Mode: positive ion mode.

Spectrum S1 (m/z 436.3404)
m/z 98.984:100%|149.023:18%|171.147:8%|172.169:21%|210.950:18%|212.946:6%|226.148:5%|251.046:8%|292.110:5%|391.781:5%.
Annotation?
Tentative composition C26H46NO4+. A better scan would help confirm this. tR 2497 s.

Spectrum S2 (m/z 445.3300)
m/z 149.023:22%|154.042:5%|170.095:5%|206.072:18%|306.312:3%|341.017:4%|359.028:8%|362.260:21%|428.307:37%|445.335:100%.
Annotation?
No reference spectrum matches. No confident formula. Fragments with one fitting formula: 170.095 C12H12N+. tR 2503 s.

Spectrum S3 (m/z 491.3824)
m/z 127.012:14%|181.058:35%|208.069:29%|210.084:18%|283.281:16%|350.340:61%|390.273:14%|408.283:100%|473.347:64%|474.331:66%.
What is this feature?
Tentative composition C29H51N2O4+. A better scan would help confirm this. tR 2505 s.

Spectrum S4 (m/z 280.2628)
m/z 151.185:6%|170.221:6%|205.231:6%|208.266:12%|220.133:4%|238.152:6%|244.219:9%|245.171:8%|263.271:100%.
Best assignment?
The ion is C18H34NO+. A better scan would help confirm this. Much of the strong signal is not assigned to this ion. tR 2523 s.

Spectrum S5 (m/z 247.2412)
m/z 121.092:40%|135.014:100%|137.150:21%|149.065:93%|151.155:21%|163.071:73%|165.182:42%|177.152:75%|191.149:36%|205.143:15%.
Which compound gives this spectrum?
The ion is C18H31+. A better scan would help confirm this. Much of the strong signal is not assigned to this ion. tR 2527 s.

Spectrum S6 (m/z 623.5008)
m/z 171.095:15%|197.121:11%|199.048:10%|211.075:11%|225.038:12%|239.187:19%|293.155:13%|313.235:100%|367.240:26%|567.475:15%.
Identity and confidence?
The ion is C41H67O4+. A better scan would help confirm this. tR 2532 s.

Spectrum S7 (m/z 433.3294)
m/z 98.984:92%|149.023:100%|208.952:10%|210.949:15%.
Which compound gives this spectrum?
Tentative composition C27H45O4+. Much of the strong signal is not assigned to this ion. tR 2537 s.

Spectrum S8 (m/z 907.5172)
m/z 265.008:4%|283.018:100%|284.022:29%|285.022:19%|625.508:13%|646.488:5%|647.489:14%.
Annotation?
A weak lead: PI 38:6, C47H79O13P, [M+Na]+. What was isolated is the M+2 isotope of that ion. (p = 0.56). tR 2557 s.

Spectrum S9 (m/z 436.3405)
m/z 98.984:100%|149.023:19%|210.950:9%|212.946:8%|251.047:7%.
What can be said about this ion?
Tentative composition C26H46NO4+. Much of the strong signal is not assigned to this ion. tR 2561 s.

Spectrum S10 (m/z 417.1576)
m/z 147.117:12% (C11H15+)|159.080:2% (C11H11O+)|189.163:2% (C14H21+)|215.143:5% (C15H19O+)|223.051:5% (C11H12O3P+)|229.002:19% (C5H11O6P2+)|279.114:5% (C15H20O3P+)|305.033:4% (C11H15O6P2+)|361.095:9% (C15H23O6P2+)|417.158:100% (precursor).
What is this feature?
Tentatively CC(C)(C)c1ccc(OP2OCC3(COP(O)OC3)CO2)c(C(C)(C)C)c1 or a related isomer (C19H30O6P2, [M+H]+). (p = 0.51). tR 2568 s.
Structure candidates for C19H30O6P2 [M+H]+, most likely first: CC(C)(C)c1ccc(OP2OCC3(COP(O)OC3)CO2)c(C(C)(C)C)c1 (0.35); other (0.65)

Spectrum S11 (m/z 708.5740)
m/z 250.252:11% (C17H32N+)|262.252:100% (C18H32N+)|264.268:6% (C18H34N+)|280.263:11% (C18H34NO+).
Annotation?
Likely the lipid HexCer 36:2;O2 (C42H79NO8, [M+H-H2O]+). (p = 0.76). tR 2580 s.

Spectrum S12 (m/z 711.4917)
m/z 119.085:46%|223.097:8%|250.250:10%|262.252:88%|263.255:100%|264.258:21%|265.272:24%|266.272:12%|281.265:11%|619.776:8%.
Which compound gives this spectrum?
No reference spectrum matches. No confident formula. Fragments with one fitting formula: 119.085 C9H11+. tR 2604 s.

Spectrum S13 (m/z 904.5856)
m/z 286.955:100%|288.053:15% (C15H13O4P+•)|599.528:97%|719.664:8%|817.645:6%|846.351:4%|886.512:4%.
Which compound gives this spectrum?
Tentative composition C47H87NO13P+. (p = 0.51). tR 2626 s.

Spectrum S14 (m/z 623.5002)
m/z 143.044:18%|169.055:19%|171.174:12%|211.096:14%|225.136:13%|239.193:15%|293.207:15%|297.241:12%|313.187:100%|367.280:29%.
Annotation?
The ion is C41H67O4+. A better scan would help confirm this. Much of the strong signal is not assigned to this ion. tR 2657 s.

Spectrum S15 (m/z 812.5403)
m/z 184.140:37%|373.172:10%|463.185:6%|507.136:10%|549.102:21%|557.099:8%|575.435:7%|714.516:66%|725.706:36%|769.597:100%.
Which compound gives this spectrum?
Tentative composition C44H79NO10P+. Much of the strong signal is not assigned to this ion. tR 2662 s.

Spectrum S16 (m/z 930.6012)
m/z 91.054:5% (C7H7+)|95.085:7% (C7H11+)|119.085:5% (C9H11+)|203.178:7% (C15H23+)|265.251:5% (C18H33O+)|286.990:100%|287.993:16%|339.289:43% (C21H39O3+)|625.518:47% (C41H69O4+)|843.481:7%.
What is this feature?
A weak lead: PI 40:5, C49H85O13P, [M+NH4]+. (p = 0.53). tR 2677 s.

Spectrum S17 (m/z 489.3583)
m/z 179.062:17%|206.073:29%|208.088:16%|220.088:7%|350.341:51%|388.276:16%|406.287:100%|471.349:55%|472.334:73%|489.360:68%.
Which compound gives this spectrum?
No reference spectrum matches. Tentative formulas, best first: C30H50ClN2O+ (100% of fragment height). Precursor loses NH3 to 472.334, H2O to 471.349. tR 2723 s.

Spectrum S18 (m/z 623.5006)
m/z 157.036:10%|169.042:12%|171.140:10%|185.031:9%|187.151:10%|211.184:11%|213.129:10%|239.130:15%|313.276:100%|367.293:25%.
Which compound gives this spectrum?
The ion is C41H67O4+. A better scan would help confirm this. tR 2733 s.

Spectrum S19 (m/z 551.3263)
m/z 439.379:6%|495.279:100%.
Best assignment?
The ion is C34H48O4P+. A better scan would help confirm this. tR 2735 s.

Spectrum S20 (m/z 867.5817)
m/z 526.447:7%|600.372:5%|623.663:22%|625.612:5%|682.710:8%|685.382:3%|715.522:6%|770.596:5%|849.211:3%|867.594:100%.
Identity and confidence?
Tentative composition C47H84N2O10P+. A better scan would help confirm this. tR 2745 s.

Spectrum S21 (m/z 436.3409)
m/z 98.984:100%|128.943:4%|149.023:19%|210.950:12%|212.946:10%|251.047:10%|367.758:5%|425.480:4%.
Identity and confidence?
Tentative composition C26H46NO4+. Much of the strong signal is not assigned to this ion. tR 2771 s.

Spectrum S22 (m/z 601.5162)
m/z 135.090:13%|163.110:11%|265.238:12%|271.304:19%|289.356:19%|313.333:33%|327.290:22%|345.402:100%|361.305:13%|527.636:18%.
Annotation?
Tentative composition C39H69O4+. A better scan would help confirm this. tR 2781 s.

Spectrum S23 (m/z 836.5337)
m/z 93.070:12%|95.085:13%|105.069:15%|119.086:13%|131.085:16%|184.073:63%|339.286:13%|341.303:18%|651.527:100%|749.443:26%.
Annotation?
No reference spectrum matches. No confident formula. Fragments with one fitting formula: 131.085 C10H11+, 119.086 C9H11+, 105.069 C8H9+, 95.085 C7H11+, 93.070 C7H9+. tR 2784 s.

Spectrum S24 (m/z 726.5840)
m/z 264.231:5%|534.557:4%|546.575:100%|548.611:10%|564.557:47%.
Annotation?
The ion is C42H80NO8+. A better scan would help confirm this. tR 2795 s.

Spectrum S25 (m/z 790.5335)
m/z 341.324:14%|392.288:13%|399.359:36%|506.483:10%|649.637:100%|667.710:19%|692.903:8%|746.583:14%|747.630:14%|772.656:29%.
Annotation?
Tentative composition C45H77NO8P+. A better scan would help confirm this. tR 2809 s.

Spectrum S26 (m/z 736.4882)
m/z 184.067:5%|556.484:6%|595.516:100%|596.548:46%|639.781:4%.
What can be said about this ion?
The ion is C41H71NO8P+. A better scan would help confirm this. tR 2817 s.

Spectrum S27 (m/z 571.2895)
m/z 403.103:19% (C15H26NaO7P2+)|458.172:8%|459.166:100% (C19H34NaO7P2+)|515.229:14% (C23H42NaO7P2+).
Identity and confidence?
Tentatively Belfosdil, CCCCOP(=O)(CC(CCOc1ccccc1)CP(=O)(OCCCC)OCCCC)OCCCC (C27H50O7P2, [M+Na]+). Likely class: Organic phosphonic acids and derivatives. (p = 0.57). tR 2824 s.
Structure candidates for C27H50O7P2 [M+Na]+, most likely first: Belfosdil, CCCCOP(=O)(CC(CCOc1ccccc1)CP(=O)(OCCCC)OCCCC)OCCCC (0.57); other (0.43)

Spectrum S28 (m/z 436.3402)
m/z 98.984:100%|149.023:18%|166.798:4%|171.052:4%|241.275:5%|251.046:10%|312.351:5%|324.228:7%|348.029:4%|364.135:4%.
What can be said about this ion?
Tentative composition C26H46NO4+. Much of the strong signal is not assigned to this ion. tR 2838 s.

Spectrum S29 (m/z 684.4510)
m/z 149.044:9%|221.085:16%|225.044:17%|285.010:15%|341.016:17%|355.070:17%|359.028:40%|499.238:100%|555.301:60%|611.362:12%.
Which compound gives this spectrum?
Reads as siloxane background ion. (p = 0.95). tR 2848 s.

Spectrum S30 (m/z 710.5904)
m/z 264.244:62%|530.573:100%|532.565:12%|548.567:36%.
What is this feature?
The ion is C42H80NO7+. A better scan would help confirm this. tR 2873 s.

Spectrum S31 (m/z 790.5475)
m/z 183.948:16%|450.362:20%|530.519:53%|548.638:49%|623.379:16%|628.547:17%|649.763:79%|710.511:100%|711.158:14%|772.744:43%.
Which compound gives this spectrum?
Tentative composition C42H80NO10S+. A better scan would help confirm this. tR 2878 s.

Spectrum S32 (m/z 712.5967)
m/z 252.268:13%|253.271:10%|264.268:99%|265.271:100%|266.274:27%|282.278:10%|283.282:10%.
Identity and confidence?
Tentative composition C42H80NO7+. What was isolated is the M+2 isotope of that ion. tR 2882 s.

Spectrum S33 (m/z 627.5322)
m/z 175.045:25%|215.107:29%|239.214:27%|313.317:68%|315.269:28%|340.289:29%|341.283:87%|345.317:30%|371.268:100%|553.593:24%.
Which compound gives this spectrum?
The ion is C41H71O4+. A better scan would help confirm this. tR 2890 s.

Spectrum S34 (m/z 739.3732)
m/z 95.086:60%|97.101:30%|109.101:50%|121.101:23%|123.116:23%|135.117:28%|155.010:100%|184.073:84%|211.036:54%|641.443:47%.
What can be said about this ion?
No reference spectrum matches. No confident formula. Fragments with one fitting formula: 135.117 C10H15+, 123.116 C9H15+, 121.101 C9H13+, 109.101 C8H13+, 97.101 C7H13+, 95.086 C7H11+. tR 2898 s.

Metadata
Organism or sample type: Mus musculus
MS platform: LTQ Orbitrap Velos
Preparation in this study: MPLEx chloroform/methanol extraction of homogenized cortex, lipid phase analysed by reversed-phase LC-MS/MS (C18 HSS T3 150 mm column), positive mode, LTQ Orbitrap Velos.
Material: brain cortex
Strain: C57BL/6J
Treatment: West Nile virus E218A mutant
Method: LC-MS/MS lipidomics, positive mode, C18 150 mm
Extract: MPLEx chloroform/methanol, lipid phase
Time: 1 days
Study: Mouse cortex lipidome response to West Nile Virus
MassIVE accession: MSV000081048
